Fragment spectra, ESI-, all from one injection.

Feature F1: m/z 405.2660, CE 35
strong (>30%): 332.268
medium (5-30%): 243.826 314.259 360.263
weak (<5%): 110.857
Ranked ion formulas (unconfirmed): C24H37O5-, score 0.32. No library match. Elutes at 10.7 min.

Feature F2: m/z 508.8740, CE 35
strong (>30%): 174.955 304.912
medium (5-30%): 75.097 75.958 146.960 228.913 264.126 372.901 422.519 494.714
Likely inorganic or metal-containing ion. Estimated probability 0.80. Elutes at 10.8 min.

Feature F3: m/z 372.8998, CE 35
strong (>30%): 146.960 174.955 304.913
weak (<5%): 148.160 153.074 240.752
Likely inorganic or metal-containing ion. Estimated probability 0.80. Elutes at 10.8 min.

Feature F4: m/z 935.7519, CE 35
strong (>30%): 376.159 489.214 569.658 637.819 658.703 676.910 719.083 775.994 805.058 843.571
Best ion formula, uncertain: C56H103O10-. This ion alone may not settle the call. Much of the strong signal is not assigned to this ion. Elutes at 10.8 min.

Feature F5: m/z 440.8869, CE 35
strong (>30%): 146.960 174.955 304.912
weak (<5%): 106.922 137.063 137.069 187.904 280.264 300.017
Likely inorganic or metal-containing ion. This scan alone may not settle the call. Estimated probability 0.78. Elutes at 10.8 min.

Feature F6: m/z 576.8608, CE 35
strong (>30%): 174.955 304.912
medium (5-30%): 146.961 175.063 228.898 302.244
Likely inorganic or metal-containing ion. Estimated probability 0.80. Elutes at 10.7 min.

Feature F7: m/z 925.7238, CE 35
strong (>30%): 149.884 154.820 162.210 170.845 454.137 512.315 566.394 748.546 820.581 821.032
Best ion formula, uncertain: C55H102ClO8-. This ion alone may not settle the call. Much of the strong signal is not assigned to this ion. Elutes at 10.7 min.

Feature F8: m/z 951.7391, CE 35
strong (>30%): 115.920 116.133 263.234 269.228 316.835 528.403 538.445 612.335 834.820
Best ion formula, uncertain: C63H99O6-. Much of the strong signal is not assigned to this ion. Elutes at 10.8 min.

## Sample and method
Source: Homo sapiens
Acquired on: Obitrap ID-X Tribrid
Run details: decomposition stage: Fresh; method: HILIC, negative ESI, metabolomics; material: tibial bone; time: 2-10 days (fresh, pre-placement); clinical group: deceased body donor
Data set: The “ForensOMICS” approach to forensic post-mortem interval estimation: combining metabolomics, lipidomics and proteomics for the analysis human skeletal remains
